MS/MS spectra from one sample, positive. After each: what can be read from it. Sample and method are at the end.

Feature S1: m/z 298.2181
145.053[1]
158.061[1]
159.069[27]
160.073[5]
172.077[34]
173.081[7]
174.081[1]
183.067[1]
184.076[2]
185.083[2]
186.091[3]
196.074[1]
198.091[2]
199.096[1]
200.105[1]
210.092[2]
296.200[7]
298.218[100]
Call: [M+H]+ of C20H27NO; a weak lead is CCCCCCCCC=CCc1cc(=O)c2ccccc2[nH]1 or something close to it. Likely class: Quinolines and derivatives. Observed at 4.7 min.
Assigned peaks: 158.061 C10H8NO+ (C10H20 lost); 172.077 C11H10NO+ (C9H18 lost); 184.076 C12H10NO+ (C8H18 lost); 186.091 C12H12NO+ (C8H16 lost); 198.091 C13H12NO+ (C7H16 lost); 298.218 precursor
Structure candidates for C20H27NO [M+H]+, most likely first: CCCCCCCCC=CCc1cc(=O)c2ccccc2[nH]1 0.52; 2-[(E)-dec-1-enyl]-1-methylquinolin-4-one, CCCCCCCCC=Cc1cc(=O)c2ccccc2n1C 0.06; 2-octyl-1-prop-1-enylquinolin-4-one, CC=Cn1c(CCCCCCCC)cc(=O)c2ccccc21 0.04; not listed 0.38

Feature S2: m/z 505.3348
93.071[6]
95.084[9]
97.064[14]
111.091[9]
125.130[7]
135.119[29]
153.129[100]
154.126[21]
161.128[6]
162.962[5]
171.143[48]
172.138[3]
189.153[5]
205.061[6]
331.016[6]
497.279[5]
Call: Best ion formula, uncertain: C26H49O9+. A better scan would help confirm this. Some main peaks are unassigned, so the spectrum may be mixed. Observed at 4.9 min.

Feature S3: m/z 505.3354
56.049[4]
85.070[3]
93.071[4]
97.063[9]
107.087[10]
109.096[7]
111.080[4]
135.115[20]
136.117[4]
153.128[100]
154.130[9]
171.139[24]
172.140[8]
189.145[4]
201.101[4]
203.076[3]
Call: [M+H]+ of C26H48O9; a weak lead is Rha-C10-C10, CCCCCCCC(CC(=O)O)OC(=O)CC(CCCCCCC)OC1OC(C)C(O)C(O)C1O or something close to it. Likely class: Fatty Acyls. A better scan would help confirm this. Observed at 4.9 min.
Assigned peaks: 93.071 C7H9+; 107.087 C8H11+; 111.080 C7H11O+; 153.128 C10H17O+; 171.139 C10H19O2+
Structure candidates for C26H48O9 [M+H]+, most likely first: Rha-C10-C10, CCCCCCCC(CC(=O)O)OC(=O)CC(CCCCCCC)OC1OC(C)C(O)C(O)C1O 0.62; not listed 0.38

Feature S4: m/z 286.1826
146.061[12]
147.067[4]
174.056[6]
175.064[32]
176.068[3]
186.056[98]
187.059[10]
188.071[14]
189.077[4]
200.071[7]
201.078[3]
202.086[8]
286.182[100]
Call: Reads as calcium adduct ion (CaC15H29NNa+). Observed at 4.9 min.

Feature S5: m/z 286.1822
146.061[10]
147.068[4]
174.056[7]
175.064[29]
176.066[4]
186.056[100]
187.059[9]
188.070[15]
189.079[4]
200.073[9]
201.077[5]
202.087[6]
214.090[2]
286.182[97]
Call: Reads as calcium adduct ion (CaC17H28N+). Observed at 4.9 min.

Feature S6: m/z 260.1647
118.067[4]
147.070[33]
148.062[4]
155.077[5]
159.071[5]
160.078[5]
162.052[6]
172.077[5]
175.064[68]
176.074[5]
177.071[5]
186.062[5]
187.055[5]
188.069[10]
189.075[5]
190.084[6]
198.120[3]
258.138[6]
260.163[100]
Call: [M+H]+ of C16H21NO2; best candidate, uncertain: 2-heptyl-3-hydroxy-4(1H)-Quinolone, CCCCCCCc1nc2ccccc2c(O)c1O. Observed at 4.9 min.
Assigned peaks: 172.077 C11H10NO+ (C5H12O lost); 188.069 C11H10NO2+ (C5H12 lost); 260.163 precursor
Structure candidates for C16H21NO2 [M+H]+, most likely first: 2-heptyl-3-hydroxy-4(1H)-Quinolone, CCCCCCCc1nc2ccccc2c(O)c1O 0.60; 2-heptan-2-yl-3-hydroxy-1H-quinolin-4-one, CCCCCC(C)c1[nH]c2ccccc2c(=O)c1O 0.05; not listed 0.35

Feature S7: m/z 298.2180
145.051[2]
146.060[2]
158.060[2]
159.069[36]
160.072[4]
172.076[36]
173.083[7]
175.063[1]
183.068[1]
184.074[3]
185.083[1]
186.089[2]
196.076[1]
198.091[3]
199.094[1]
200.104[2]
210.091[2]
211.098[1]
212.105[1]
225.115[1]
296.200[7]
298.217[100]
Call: [M+H]+ of C20H27NO; a weak lead is CCCCCCCCC=CCc1cc(=O)c2ccccc2[nH]1 or something close to it. Observed at 4.7 min.
Assigned peaks: 146.060 C9H8NO+ (C11H20 lost); 158.060 C10H8NO+ (C10H20 lost); 172.076 C11H10NO+ (C9H18 lost); 184.074 C12H10NO+ (C8H18 lost); 186.089 C12H12NO+ (C8H16 lost); 198.091 C13H12NO+ (C7H16 lost); 298.217 precursor
Structure candidates for C20H27NO [M+H]+, most likely first: CCCCCCCCC=CCc1cc(=O)c2ccccc2[nH]1 0.52; 2-[(E)-dec-1-enyl]-1-methylquinolin-4-one, CCCCCCCCC=Cc1cc(=O)c2ccccc2n1C 0.06; 2-octyl-1-prop-1-enylquinolin-4-one, CC=Cn1c(CCCCCCCC)cc(=O)c2ccccc21 0.04; not listed 0.38

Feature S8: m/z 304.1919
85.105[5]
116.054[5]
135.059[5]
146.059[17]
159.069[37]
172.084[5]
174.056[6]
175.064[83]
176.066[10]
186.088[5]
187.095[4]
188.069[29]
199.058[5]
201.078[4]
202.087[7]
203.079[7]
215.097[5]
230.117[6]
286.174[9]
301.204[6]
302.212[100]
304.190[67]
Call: The ion is C18H26NO3+. Likely class: Quinolines and derivatives. Observed at 4.8 min.
Assigned peaks: 146.059 C9H8NO+ (C9H18O2 lost); 174.056 C10H8NO2+ (C8H18O lost); 188.069 C11H10NO2+ (C7H16O lost); 202.087 C12H12NO2+ (C6H14O lost); 230.117 C14H16NO2+ (C4H10O lost); 304.190 precursor

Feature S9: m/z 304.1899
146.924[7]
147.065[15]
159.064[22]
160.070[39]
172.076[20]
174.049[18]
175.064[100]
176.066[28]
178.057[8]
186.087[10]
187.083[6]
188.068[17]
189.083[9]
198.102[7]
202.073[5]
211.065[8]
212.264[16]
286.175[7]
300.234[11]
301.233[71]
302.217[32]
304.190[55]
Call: The ion is C18H26NO3+. Some main peaks are unassigned, so the spectrum may be mixed. Observed at 4.9 min.

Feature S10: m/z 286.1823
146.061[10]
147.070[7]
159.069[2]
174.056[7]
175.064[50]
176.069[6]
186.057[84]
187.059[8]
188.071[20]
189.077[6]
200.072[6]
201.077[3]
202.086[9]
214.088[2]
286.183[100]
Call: Reads as calcium adduct ion (CaC15H29NNa+). Observed at 4.9 min.

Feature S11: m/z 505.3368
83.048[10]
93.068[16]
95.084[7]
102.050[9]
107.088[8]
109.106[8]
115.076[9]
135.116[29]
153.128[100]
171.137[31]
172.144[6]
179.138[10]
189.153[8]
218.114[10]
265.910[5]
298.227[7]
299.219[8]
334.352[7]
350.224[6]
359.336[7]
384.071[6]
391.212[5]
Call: Likely Rha-C10-C10, CCCCCCCC(CC(=O)O)OC(=O)CC(CCCCCCC)OC1OC(C)C(O)C(O)C1O or a close isomer (C26H48O9, [M+H]+). Likely class: Fatty Acyls. Observed at 4.7 min.
Assigned peaks: 83.048 C5H7O+; 93.068 C7H9+; 95.084 C7H11+; 115.076 C6H11O2+; 135.116 C10H15+; 153.128 C10H17O+; 171.137 C10H19O2+; 299.219 C17H31O4+
Structure candidates for C26H48O9 [M+H]+, most likely first: Rha-C10-C10, CCCCCCCC(CC(=O)O)OC(=O)CC(CCCCCCC)OC1OC(C)C(O)C(O)C1O 0.74; not listed 0.26

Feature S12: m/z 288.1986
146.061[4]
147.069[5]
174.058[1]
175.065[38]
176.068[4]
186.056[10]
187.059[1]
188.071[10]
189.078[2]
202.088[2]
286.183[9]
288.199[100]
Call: The ion is C18H26NO2+. Observed at 4.8 min.

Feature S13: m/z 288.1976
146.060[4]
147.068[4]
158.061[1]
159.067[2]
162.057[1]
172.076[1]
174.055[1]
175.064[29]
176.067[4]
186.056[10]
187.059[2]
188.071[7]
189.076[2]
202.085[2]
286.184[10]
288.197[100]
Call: Reads as calcium adduct ion (CaC17H30N+). Observed at 4.7 min.

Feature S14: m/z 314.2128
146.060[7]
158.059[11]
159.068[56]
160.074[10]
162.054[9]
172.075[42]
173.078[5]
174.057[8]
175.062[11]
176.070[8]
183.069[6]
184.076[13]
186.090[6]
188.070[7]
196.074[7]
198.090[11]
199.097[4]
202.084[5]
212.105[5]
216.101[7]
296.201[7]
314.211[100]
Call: Ion C20H28NO2+, likely [M+H]+ of C20H27NO2; structure open. Observed at 4.8 min.
Assigned peaks: 146.060 C9H8NO+ (C11H20O lost); 158.059 C10H8NO+ (C10H20O lost); 162.054 C9H8NO2+ (C11H20 lost); 172.075 C11H10NO+ (C9H18O lost); 176.070 C10H10NO2+ (C10H18 lost); 184.076 C12H10NO+ (C8H18O lost); 186.090 C12H12NO+ (C8H16O lost); 188.070 C11H10NO2+ (C9H18 lost); 198.090 C13H12NO+ (C7H16O lost); 202.084 C12H12NO2+ (C8H16 lost); 212.105 C14H14NO+ (C6H14O lost); 216.101 C13H14NO2+ (C7H14 lost); 296.201 C20H26NO+ (H2O lost); 314.211 precursor

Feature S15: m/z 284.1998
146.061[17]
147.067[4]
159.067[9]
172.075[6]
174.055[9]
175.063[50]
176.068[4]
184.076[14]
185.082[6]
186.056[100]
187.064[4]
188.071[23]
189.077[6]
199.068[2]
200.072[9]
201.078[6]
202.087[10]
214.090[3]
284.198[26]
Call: Reads as calcium adduct ion (CaC13H30N3O+). Observed at 4.8 min.

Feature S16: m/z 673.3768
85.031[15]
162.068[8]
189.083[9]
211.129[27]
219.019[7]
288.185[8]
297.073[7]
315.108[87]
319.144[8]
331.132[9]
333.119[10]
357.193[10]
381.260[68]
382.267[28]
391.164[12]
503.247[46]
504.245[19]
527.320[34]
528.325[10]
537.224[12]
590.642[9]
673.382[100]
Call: [M+Na]+ of C32H58O13; a weak lead is Rha-Rha-C10-C10, CCCCCCCC(CC(=O)O)OC(=O)CC(CCCCCCC)OC1OC(C)C(O)C(O)C1OC1OC(C)C(O)C(O)C1O or something close to it. Observed at 4.8 min.
Assigned peaks: 211.129 C10H20NaO3+; 357.193 C18H29O7+; 673.382 precursor
Structure candidates for C32H58O13 [M+Na]+, most likely first: Rha-Rha-C10-C10, CCCCCCCC(CC(=O)O)OC(=O)CC(CCCCCCC)OC1OC(C)C(O)C(O)C1OC1OC(C)C(O)C(O)C1O 0.62; CCCCCCCC(CC(=O)O)OC(=O)CC(CCCCCCC)OC1OC(C)C(O)C(OC2OC(C)C(O)C(O)C2O)C1O 0.06; CCCCCCCC(CC(=O)O)OC(=O)CC(CCCCCCC)OC1(OC2OC(C)C(O)C(O)C2O)COC(C)C(O)C1O 0.05; CCCCCC(C)C(CC(=O)O)OC(=O)CC(OC1OC(C)C(O)C(O)C1OC1OC(C)C(O)C(O)C1O)C(C)CCCCC 0.04; not listed 0.23

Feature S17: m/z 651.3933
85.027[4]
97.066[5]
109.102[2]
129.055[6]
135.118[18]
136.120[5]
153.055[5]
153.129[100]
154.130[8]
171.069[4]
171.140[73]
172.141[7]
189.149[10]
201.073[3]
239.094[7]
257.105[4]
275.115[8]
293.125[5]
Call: [M+H]+ of C32H58O13; a weak lead is Rha-Rha-C10-C10, CCCCCCCC(CC(=O)O)OC(=O)CC(CCCCCCC)OC1OC(C)C(O)C(O)C1OC1OC(C)C(O)C(O)C1O or something close to it. Likely class: Fatty Acyls. Observed at 4.9 min.
Assigned peaks: 85.027 C4H5O2+; 97.066 C6H9O+; 129.055 C6H9O3+; 135.118 C10H15+; 153.055 C8H9O3+; 153.129 C10H17O+; 171.140 C10H19O2+; 189.149 C10H21O3+; 275.115 C12H19O7+; 293.125 C12H21O8+
Structure candidates for C32H58O13 [M+H]+, most likely first: Rha-Rha-C10-C10, CCCCCCCC(CC(=O)O)OC(=O)CC(CCCCCCC)OC1OC(C)C(O)C(O)C1OC1OC(C)C(O)C(O)C1O 0.62; CCCCCCCC(CC(=O)O)OC(=O)CC(CCCCCCC)OC1OC(C)C(O)C(OC2OC(C)C(O)C(O)C2O)C1O 0.12; not listed 0.26

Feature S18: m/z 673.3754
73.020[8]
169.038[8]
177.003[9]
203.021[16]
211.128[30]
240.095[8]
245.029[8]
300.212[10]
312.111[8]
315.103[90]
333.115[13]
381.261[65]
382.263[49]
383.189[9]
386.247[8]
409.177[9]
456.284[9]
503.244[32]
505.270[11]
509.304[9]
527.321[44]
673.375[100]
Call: [M+Na]+ of C32H58O13; a weak lead is Rha-Rha-C10-C10, CCCCCCCC(CC(=O)O)OC(=O)CC(CCCCCCC)OC1OC(C)C(O)C(O)C1OC1OC(C)C(O)C(O)C1O or something close to it. Likely class: Fatty Acyls. A better scan would help confirm this. Observed at 4.8 min.
Assigned peaks: 177.003 C5H5O7+; 383.189 C16H31O10+; 505.270 C24H41O11+ (C8H17NaO2 lost); 509.304 C26H46NaO8+ (C6H12O5 lost); 673.375 precursor
Structure candidates for C32H58O13 [M+Na]+, most likely first: Rha-Rha-C10-C10, CCCCCCCC(CC(=O)O)OC(=O)CC(CCCCCCC)OC1OC(C)C(O)C(O)C1OC1OC(C)C(O)C(O)C1O 0.60; CCCCCCCC(CC(=O)O)OC(=O)CC(CCCCCCC)OC1OC(C)C(O)C(OC2OC(C)C(O)C(O)C2O)C1O 0.05; CCCCCCCC(CC(=O)O)OC(=O)CC(CCCCCCC)OC1(OC2OC(C)C(O)C(O)C2O)COC(C)C(O)C1O 0.05; CCCCCC(C)C(CC(=O)O)OC(=O)CC(OC1OC(C)C(O)C(O)C1OC1OC(C)C(O)C(O)C1O)C(C)CCCCC 0.04; not listed 0.26

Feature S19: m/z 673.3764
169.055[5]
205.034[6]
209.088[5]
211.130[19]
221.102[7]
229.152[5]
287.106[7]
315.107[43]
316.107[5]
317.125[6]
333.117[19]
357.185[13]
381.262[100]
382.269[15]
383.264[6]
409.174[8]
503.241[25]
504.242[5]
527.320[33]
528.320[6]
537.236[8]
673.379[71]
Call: [M+Na]+ of C32H58O13; a weak lead is Rha-Rha-C10-C10, CCCCCCCC(CC(=O)O)OC(=O)CC(CCCCCCC)OC1OC(C)C(O)C(O)C1OC1OC(C)C(O)C(O)C1O or something close to it. Likely class: Fatty Acyls. Observed at 4.9 min.
Assigned peaks: 221.102 C9H17O6+; 317.125 C14H21O8+; 409.174 C17H29O11+; 503.241 C22H40NaO11+ (C10H18O2 lost); 527.320 C26H48NaO9+ (C6H10O4 lost); 673.379 precursor
Structure candidates for C32H58O13 [M+Na]+, most likely first: Rha-Rha-C10-C10, CCCCCCCC(CC(=O)O)OC(=O)CC(CCCCCCC)OC1OC(C)C(O)C(O)C1OC1OC(C)C(O)C(O)C1O 0.63; CCCCCCCC(CC(=O)O)OC(=O)CC(CCCCCCC)OC1OC(C)C(O)C(OC2OC(C)C(O)C(O)C2O)C1O 0.06; CCCCCCCC(CC(=O)O)OC(=O)CC(CCCCCCC)OC1(OC2OC(C)C(O)C(O)C2O)COC(C)C(O)C1O 0.05; CCCCCC(C)C(CC(=O)O)OC(=O)CC(OC1OC(C)C(O)C(O)C1OC1OC(C)C(O)C(O)C1O)C(C)CCCCC 0.04; not listed 0.22

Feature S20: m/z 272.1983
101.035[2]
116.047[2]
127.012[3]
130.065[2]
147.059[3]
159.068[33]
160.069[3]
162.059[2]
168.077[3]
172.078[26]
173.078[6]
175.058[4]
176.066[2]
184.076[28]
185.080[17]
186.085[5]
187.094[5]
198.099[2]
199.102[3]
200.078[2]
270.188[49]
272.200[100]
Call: Reads as magnesium adduct ion (MgC13H27N3Na+). A better scan would help confirm this. Observed at 4.7 min.

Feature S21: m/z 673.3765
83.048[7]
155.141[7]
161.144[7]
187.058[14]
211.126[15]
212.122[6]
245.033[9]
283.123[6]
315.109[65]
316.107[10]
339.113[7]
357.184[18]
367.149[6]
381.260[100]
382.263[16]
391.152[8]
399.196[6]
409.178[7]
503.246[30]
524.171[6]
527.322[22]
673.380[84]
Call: [M+Na]+ of C32H58O13; a weak lead is Rha-Rha-C10-C10, CCCCCCCC(CC(=O)O)OC(=O)CC(CCCCCCC)OC1OC(C)C(O)C(O)C1OC1OC(C)C(O)C(O)C1O or something close to it. Likely class: Fatty Acyls. Observed at 4.8 min.
Assigned peaks: 187.058 C6H12NaO5+; 315.109 C14H19O8+; 399.196 C18H32NaO8+; 409.178 C19H30NaO8+; 673.380 precursor
Structure candidates for C32H58O13 [M+Na]+, most likely first: Rha-Rha-C10-C10, CCCCCCCC(CC(=O)O)OC(=O)CC(CCCCCCC)OC1OC(C)C(O)C(O)C1OC1OC(C)C(O)C(O)C1O 0.61; CCCCCCCC(CC(=O)O)OC(=O)CC(CCCCCCC)OC1OC(C)C(O)C(OC2OC(C)C(O)C(O)C2O)C1O 0.06; CCCCCCCC(CC(=O)O)OC(=O)CC(CCCCCCC)OC1(OC2OC(C)C(O)C(O)C2O)COC(C)C(O)C1O 0.05; CCCCCC(C)C(CC(=O)O)OC(=O)CC(OC1OC(C)C(O)C(O)C1OC1OC(C)C(O)C(O)C1O)C(C)CCCCC 0.04; not listed 0.24

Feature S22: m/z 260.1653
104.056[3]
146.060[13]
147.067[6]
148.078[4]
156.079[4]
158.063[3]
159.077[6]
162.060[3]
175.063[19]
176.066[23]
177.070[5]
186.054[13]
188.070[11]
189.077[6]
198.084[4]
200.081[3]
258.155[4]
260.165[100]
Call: Best ion formula, uncertain: C16H22NO2+. A better scan would help confirm this. Observed at 4.9 min.

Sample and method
Source: Pseudomonas aeruginosa
Instrument: microTOF LC
Preparation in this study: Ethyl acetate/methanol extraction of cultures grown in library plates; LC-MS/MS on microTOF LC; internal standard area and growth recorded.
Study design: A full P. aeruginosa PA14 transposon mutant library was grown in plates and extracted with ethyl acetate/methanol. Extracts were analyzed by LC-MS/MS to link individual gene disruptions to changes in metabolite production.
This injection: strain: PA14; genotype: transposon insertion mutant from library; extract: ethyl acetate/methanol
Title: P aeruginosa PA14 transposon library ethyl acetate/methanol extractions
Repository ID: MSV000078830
